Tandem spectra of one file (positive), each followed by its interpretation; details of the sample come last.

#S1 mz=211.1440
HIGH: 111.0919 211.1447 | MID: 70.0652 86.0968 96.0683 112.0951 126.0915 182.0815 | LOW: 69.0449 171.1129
C11H19N2O2+; most likely C11H18N2O2 as [M+H]+. No structure assigned. (p = 0.77). RT = 331 s.
Peak formulas, by exact mass: 69.0449 = C3H5N2+ | 70.0652 = C4H8N+ | 86.0968 = C5H12N+ | 111.0919 = C6H11N2+ | 126.0915 = C7H12NO+ (C4H7NO lost) | 171.1129 = C8H15N2O2+ (C3H4 lost) | 211.1447 = precursor

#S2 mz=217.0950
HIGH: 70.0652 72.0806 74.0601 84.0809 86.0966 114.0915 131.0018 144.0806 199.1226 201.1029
Fragments with one fitting formula: 144.0806 C10H10N+, 86.0966 C5H12N+, 84.0809 C5H10N+, 74.0601 C3H8NO+, 72.0806 C4H10N+, 70.0652 C4H8N+. No confident formula. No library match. RT = 320 s

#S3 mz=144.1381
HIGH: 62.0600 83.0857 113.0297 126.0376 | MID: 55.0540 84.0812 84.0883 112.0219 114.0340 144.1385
C8H18NO+; most likely C8H17NO as [M+H]+. No structure assigned. RT = 308 s

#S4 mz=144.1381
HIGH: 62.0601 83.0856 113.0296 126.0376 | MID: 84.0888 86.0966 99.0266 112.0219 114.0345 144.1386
C8H18NO+; most likely C8H17NO as [M+H]+. No structure assigned. RT = 311 s

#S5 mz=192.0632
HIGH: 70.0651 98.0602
Ion formula probably C8H11NNaO3+. Another ion of the same compound would help confirm this. (p = 0.62). RT = 319 s.
Peak formulas, by exact mass: 70.0651 = C4H8N+ | 98.0602 = C5H8NO+ (C3H3NaO2 lost)

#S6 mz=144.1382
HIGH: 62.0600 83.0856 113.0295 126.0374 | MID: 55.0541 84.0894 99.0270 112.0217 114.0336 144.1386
C8H18NO+; most likely C8H17NO as [M+H]+. No structure assigned. (p = 0.97). RT = 310 s.
Peak formulas, by exact mass: 55.0541 = C4H7+ (C4H11NO lost) | 62.0600 = C2H8NO+ (C6H10 lost) | 83.0856 = C6H11+ (C2H7NO lost) | 144.1386 = precursor
Possible structures for C8H17NO [M+H]+ (probability): 2-(cyclohexylamino)ethanol, OCCNC1CCCCC1 11% | none of these 89%

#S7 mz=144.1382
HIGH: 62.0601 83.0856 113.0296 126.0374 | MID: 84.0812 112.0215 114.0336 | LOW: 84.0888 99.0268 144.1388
C8H18NO+; most likely C8H17NO as [M+H]+. No structure assigned. RT = 306 s

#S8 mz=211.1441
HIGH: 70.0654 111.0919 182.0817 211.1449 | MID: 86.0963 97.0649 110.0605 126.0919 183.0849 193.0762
C11H19N2O2+; most likely C11H18N2O2 as [M+H]+. No structure assigned. (p = 0.77). RT = 327 s.
Peak formulas, by exact mass: 70.0654 = C4H8N+ | 86.0963 = C5H12N+ | 97.0649 = C6H9O+ | 110.0605 = C6H8NO+ | 111.0919 = C6H11N2+ | 126.0919 = C7H12NO+ (C4H7NO lost) | 211.1449 = precursor

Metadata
MS platform: maXis
Preparation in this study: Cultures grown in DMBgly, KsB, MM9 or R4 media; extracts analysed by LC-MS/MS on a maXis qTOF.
Run type: medium control
Medium: R4
Data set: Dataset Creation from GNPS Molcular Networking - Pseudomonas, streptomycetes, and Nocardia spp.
